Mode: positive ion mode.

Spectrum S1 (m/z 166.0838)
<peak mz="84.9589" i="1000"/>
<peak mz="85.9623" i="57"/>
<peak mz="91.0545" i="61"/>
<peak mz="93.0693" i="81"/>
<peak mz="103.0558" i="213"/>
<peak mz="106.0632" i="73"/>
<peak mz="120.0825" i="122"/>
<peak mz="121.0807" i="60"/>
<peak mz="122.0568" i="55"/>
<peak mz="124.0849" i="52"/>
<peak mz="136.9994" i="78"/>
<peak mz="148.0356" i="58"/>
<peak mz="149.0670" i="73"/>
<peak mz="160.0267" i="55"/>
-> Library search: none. Formula: undetermined. Low-mass fragments fit 93.0693 C7H9+. Elutes at 4.2 min.

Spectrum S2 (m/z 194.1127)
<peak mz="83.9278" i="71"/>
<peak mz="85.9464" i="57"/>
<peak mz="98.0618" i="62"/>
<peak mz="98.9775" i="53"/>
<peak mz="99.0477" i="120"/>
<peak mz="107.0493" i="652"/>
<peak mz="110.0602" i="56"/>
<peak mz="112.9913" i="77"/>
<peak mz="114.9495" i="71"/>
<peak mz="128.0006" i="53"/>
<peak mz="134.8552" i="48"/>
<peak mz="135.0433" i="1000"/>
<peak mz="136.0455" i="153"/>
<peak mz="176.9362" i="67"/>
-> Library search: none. Formula: undetermined. Elutes at 4.4 min.

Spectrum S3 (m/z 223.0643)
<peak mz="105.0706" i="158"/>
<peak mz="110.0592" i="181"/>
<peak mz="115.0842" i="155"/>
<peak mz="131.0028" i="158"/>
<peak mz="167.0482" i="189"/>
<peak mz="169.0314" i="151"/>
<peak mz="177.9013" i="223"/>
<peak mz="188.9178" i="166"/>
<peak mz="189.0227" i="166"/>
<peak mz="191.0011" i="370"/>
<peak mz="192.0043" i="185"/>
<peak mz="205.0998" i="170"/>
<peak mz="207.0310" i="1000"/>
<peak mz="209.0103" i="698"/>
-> Best ion formula, uncertain: C9H19S3+. A better scan would help confirm this. Some main peaks are unassigned, so the spectrum may be mixed. Elutes at 4.5 min.

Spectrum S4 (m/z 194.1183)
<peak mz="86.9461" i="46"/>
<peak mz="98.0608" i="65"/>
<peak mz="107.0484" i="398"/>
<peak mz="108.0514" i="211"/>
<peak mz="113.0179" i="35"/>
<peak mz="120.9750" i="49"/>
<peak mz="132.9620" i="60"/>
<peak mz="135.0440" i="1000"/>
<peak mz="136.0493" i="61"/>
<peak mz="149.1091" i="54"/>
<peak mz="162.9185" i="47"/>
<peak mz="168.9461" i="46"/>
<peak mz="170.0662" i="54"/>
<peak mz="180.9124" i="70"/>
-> Ion formula C11H16NO2+; adduct and structure open. A better scan would help confirm this. (p = 0.97). Elutes at 4.5 min.
Candidates, with the chance of each: (4-carboxyphenyl)methyl-trimethylazanium, C[N+](C)(C)Cc1ccc(C(=O)O)cc1 as [M]+: 13%; 2-phenyl-2-(trimethylazaniumyl)acetate, C[N+](C)(C)C(C(=O)[O-])c1ccccc1 as [M+H]+: 3%; C[N+](C)(C)CC(=O)c1ccc(O)cc1 as [M]+ (in silico): 3%; other: 81%

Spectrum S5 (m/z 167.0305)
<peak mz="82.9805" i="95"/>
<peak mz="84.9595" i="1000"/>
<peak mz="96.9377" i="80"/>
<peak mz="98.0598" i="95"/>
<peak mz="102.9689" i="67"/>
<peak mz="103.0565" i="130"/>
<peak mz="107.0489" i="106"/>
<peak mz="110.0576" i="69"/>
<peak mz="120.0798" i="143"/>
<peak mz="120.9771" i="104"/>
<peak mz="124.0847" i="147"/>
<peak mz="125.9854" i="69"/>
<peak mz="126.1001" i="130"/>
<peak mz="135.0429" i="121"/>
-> Likely inorganic or metal-containing ion. A better scan would help confirm this. (p = 0.75). Elutes at 4.5 min.

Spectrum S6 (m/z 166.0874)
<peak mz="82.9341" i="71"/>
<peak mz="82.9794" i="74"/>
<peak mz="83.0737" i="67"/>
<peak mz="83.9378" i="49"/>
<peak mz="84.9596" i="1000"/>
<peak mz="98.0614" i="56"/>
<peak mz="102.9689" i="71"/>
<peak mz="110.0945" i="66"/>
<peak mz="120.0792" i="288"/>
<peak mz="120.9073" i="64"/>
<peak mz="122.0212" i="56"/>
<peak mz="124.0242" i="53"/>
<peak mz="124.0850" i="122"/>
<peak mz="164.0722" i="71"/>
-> Ion formula C9H12NO2+; adduct and structure open. A better scan would help confirm this. Some main peaks are unassigned, so the spectrum may be mixed. Elutes at 4.6 min.

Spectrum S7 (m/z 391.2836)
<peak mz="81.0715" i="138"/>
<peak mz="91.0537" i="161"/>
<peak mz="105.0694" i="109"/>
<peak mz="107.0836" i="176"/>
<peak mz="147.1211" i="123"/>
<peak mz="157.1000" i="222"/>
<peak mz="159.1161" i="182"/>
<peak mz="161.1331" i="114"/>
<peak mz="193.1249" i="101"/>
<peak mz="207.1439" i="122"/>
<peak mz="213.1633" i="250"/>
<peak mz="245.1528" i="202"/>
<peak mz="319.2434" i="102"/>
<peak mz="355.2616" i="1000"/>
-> C24H39O4+; most likely C24H38O4 as [M+H]+. No structure assigned. Class: Steroids and steroid derivatives. (p = 0.89). Elutes at 4.8 min.
Candidates, with the chance of each: 3a,7k-chenodeoxy-cholic-acid, CC(CCC(=O)O)C1CCC2C3C(=O)CC4CC(O)CCC4(C)C3CCC12C as [M+H]+: 7%; 7alpha-hydroxy-3-oxo-5beta-cholan-24-oate, CC(CCC(=O)O)C1CCC2C3C(O)CC4CC(=O)CCC4(C)C3CCC12C as [M+H]+: 4%; 12alpha-hydroxy-3-oxo-5beta-cholan-24-oate, CC(CCC(=O)O)C1CCC2C3CCC4CC(=O)CCC4(C)C3CC(O)C12C as [M+H]+: 4%; Muricholic acid, CC(CCC(=O)O)C1CCC2C3C(O)C(O)C4CC(O)CCC4(C)C3CCC12C as [M+H-H2O]+: 4%; other: 81%

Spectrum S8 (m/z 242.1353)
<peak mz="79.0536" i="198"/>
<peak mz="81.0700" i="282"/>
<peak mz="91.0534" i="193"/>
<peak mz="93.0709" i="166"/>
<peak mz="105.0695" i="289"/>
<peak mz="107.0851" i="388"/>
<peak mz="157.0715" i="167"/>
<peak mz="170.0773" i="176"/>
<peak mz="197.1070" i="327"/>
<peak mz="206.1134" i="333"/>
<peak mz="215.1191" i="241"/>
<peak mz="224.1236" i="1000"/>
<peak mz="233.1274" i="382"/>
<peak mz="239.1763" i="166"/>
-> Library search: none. Formula: undetermined. Precursor loses H2O to 224.1236, 2 H2O to 206.1134. Elutes at 4.9 min.

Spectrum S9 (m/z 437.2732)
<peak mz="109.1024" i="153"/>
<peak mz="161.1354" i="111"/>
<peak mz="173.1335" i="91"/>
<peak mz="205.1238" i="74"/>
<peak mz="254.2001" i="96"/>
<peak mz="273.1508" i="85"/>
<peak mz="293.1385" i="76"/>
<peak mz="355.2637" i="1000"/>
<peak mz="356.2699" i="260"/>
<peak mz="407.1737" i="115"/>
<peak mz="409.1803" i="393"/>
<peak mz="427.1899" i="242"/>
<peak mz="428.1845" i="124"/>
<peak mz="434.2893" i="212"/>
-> Best ion formula, uncertain: C25H41O4S+. Elutes at 4.9 min.

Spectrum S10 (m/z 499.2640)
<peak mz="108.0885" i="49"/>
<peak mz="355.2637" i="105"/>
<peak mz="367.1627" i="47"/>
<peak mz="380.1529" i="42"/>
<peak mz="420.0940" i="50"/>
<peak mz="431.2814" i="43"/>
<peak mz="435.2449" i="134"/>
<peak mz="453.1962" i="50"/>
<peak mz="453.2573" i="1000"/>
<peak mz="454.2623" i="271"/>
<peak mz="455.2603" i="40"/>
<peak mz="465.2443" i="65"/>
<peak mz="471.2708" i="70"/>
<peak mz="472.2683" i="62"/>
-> Best ion formula, uncertain: C27H40NaO7+. A better scan would help confirm this. Elutes at 4.9 min.

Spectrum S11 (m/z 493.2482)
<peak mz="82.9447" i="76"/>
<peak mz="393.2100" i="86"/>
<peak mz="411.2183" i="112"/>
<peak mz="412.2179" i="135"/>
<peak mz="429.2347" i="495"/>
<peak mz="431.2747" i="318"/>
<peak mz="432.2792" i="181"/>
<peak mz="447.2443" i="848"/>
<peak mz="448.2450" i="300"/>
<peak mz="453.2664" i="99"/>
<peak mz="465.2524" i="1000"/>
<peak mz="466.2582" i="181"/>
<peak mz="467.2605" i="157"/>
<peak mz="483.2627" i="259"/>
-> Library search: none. Formula candidates: C32H33N2O3+ 0.65. Top candidate: [M+H]+ of C32H32N2O3. Precursor loses CO to 465.2524, CH2O2 to 447.2443. Elutes at 4.9 min.

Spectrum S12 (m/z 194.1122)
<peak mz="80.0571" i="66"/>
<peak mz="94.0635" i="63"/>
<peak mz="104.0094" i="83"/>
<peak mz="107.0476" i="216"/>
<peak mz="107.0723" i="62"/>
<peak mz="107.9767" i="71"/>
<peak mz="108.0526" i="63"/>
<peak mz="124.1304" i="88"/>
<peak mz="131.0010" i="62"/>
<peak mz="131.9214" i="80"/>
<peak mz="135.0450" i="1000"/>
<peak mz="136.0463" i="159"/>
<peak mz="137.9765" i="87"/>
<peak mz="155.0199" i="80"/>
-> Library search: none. Formula: undetermined. Elutes at 4.9 min.

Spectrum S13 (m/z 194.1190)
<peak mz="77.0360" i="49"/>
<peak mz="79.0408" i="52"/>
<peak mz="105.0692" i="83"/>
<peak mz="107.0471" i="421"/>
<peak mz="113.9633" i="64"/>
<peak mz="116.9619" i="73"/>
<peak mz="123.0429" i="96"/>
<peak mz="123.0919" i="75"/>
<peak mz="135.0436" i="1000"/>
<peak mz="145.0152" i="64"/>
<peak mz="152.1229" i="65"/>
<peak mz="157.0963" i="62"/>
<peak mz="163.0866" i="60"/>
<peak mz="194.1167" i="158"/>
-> Best ion formula, uncertain: C11H16NO2+. A better scan would help confirm this. (p = 0.84). Elutes at 4.9 min.
Candidates for C11H16NO2 [M]+, with the chance of each: (4-carboxyphenyl)methyl-trimethylazanium, C[N+](C)(C)Cc1ccc(C(=O)O)cc1: 19%; other: 81%

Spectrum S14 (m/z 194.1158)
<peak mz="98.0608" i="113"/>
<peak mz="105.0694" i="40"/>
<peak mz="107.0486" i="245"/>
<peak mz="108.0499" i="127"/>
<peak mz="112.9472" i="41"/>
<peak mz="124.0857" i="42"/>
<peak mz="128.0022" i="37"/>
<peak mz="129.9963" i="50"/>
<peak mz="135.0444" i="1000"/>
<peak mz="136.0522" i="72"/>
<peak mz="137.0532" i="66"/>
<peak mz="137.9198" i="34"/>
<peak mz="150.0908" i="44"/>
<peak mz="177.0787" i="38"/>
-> C11H16NO2+; most likely C11H15NO2 as [M+H]+. No structure assigned. (p = 0.84). Elutes at 5.0 min.

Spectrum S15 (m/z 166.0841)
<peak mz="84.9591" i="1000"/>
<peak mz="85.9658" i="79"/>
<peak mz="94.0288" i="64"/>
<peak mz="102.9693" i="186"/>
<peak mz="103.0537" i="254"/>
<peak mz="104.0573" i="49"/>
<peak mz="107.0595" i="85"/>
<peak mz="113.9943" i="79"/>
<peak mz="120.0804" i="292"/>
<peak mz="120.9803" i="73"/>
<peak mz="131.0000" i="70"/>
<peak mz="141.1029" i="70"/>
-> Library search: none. Formula: undetermined. Low-mass fragments fit 120.0804 C8H10N+, 107.0595 C6H7N2+, 103.0537 C8H7+. Elutes at 5.2 min.

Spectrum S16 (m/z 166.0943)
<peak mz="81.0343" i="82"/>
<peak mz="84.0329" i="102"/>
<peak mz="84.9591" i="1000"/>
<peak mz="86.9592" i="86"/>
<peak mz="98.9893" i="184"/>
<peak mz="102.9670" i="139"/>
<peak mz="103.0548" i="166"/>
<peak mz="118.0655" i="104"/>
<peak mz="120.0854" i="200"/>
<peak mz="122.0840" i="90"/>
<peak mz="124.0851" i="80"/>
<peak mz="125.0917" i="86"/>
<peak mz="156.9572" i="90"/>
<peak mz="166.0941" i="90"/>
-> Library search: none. Formula: undetermined. Elutes at 5.3 min.

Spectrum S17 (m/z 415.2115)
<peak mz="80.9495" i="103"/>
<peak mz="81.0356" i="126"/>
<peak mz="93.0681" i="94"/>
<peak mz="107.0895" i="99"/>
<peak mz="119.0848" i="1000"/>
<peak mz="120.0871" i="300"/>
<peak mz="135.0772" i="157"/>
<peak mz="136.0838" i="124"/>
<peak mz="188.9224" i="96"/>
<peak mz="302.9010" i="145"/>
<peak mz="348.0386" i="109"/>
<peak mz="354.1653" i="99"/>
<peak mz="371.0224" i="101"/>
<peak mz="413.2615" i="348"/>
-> Best ion formula, uncertain: C24H31O6+. Some main peaks are unassigned, so the spectrum may be mixed. Elutes at 5.4 min.

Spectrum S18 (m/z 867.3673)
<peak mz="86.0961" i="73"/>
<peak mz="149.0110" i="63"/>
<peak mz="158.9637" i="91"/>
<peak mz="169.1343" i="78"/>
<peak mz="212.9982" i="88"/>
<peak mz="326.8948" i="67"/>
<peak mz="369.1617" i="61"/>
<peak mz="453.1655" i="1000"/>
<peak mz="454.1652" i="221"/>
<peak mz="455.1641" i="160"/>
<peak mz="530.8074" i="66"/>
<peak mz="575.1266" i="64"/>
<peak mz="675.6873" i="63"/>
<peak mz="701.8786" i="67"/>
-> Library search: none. Formula: undetermined. Low-mass fragments fit 169.1343 C9H17N2O+, 86.0961 C5H12N+. Elutes at 5.5 min.

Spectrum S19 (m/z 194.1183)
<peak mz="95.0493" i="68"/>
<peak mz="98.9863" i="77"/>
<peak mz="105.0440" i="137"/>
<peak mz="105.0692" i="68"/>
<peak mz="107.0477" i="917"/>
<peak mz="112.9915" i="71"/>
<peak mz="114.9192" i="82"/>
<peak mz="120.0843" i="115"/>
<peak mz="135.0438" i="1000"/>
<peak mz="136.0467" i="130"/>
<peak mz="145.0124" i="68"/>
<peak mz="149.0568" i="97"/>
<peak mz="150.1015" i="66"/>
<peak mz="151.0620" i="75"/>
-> Ion formula C11H16NO2+; adduct and structure open. A better scan would help confirm this. Elutes at 5.5 min.

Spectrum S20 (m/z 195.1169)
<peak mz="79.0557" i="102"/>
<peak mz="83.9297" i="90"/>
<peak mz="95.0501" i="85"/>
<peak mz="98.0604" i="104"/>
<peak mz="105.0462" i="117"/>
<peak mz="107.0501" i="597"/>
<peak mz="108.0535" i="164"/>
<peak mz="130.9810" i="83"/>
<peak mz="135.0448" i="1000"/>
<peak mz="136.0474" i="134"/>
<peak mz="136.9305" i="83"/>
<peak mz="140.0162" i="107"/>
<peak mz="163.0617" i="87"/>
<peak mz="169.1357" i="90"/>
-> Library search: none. Formula: undetermined. Elutes at 5.7 min.

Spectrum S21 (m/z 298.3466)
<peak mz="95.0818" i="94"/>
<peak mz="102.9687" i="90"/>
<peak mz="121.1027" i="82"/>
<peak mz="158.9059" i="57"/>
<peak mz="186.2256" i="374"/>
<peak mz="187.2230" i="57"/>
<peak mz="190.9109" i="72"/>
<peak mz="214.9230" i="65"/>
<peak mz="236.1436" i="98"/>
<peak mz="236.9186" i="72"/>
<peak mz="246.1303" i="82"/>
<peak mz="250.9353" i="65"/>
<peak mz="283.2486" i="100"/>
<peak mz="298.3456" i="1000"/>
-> Ion formula C20H44N+; adduct and structure open. A better scan would help confirm this. Elutes at 5.8 min.

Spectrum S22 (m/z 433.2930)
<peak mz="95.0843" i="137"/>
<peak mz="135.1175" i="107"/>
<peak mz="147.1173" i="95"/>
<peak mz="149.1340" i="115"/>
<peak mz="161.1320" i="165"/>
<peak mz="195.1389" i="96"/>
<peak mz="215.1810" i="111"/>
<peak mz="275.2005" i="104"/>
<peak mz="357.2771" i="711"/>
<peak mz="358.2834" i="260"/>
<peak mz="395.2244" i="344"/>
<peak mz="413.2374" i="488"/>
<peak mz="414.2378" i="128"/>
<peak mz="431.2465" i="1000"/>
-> Ion formula C24H42NaO5+; adduct and structure open. Another ion of the same compound would help confirm this. Some main peaks are unassigned, so the spectrum may be mixed. Elutes at 5.9 min.

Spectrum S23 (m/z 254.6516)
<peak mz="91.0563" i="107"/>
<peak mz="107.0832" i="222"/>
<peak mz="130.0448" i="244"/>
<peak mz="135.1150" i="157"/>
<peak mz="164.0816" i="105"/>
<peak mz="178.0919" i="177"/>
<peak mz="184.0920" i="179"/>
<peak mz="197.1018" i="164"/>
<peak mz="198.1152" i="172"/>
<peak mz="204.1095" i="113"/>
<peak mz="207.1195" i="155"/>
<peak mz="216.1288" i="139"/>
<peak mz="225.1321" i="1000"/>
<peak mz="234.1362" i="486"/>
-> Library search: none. Formula: undetermined. Elutes at 5.9 min.

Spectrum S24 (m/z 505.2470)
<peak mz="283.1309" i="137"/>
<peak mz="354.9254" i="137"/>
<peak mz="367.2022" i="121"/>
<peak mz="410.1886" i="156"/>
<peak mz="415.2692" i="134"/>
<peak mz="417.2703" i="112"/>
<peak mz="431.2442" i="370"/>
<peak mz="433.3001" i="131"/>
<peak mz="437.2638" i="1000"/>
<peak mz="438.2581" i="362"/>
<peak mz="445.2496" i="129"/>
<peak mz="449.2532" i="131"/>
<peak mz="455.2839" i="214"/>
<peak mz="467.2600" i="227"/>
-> Best ion formula, uncertain: C25H37N4O5S+. A better scan would help confirm this. Some main peaks are unassigned, so the spectrum may be mixed. Elutes at 6.0 min.

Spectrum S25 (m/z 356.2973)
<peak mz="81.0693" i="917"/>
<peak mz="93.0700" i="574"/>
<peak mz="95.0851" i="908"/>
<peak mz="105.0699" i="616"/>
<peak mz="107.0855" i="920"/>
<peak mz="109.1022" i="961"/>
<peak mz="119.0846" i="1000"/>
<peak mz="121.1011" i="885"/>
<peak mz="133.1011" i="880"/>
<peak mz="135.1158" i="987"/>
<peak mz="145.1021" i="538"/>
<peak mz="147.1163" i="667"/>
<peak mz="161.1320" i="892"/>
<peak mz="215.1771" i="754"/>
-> Best ion formula, uncertain: C24H38NO+. A better scan would help confirm this. (p = 0.61). Elutes at 6.0 min.

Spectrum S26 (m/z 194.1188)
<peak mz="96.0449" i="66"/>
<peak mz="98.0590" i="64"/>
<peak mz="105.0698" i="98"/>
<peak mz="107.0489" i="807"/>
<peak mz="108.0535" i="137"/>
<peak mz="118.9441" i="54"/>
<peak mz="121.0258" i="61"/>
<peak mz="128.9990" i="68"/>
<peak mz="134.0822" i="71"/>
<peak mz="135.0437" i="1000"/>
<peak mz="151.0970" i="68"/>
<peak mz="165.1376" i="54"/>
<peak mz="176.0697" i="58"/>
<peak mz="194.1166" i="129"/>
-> Ion formula C11H16NO2+; adduct and structure open. A better scan would help confirm this. (p = 0.95). Elutes at 6.0 min.
Candidates for C11H16NO2 [M]+, with the chance of each: (4-carboxyphenyl)methyl-trimethylazanium, C[N+](C)(C)Cc1ccc(C(=O)O)cc1: 22%; other: 78%

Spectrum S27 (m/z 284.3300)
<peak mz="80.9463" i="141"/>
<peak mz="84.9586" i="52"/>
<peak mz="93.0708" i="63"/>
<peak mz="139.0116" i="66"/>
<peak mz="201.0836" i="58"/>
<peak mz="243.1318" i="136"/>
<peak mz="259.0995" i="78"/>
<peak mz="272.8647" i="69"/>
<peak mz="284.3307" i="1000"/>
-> Best ion formula, uncertain: C19H42N+. A better scan would help confirm this. Elutes at 6.1 min.

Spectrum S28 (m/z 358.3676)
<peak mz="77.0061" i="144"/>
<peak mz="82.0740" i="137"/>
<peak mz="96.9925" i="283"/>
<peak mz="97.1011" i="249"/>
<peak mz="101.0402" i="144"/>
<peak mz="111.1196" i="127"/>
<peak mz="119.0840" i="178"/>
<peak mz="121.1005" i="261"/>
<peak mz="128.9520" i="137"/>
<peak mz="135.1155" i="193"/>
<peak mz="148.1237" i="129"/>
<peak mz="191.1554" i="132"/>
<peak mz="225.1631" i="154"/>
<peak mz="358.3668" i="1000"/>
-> Best ion formula, uncertain: C22H48NO2+. Elutes at 6.2 min.

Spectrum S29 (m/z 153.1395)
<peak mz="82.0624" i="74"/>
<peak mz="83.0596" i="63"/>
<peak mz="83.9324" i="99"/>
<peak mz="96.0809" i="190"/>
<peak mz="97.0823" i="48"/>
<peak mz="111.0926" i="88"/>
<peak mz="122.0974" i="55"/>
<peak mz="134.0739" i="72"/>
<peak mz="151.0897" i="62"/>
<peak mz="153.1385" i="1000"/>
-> Best ion formula, uncertain: C9H17N2+. Elutes at 6.4 min.

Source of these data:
Source given for the study: multiple bacteria species
Mass spectrometer: maXis
Preparation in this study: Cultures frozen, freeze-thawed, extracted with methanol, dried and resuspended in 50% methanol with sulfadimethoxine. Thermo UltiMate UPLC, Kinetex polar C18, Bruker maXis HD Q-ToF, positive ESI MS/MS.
Sample: time: 72 h anaerobic incubation; method: polar C18 reverse phase, positive ESI, maXis Q-ToF; extract: methanol; strain: Peptoniphilus sp. BV3AC2; medium: reinforced clostridial medium with bile salts; material: bacterial culture
Data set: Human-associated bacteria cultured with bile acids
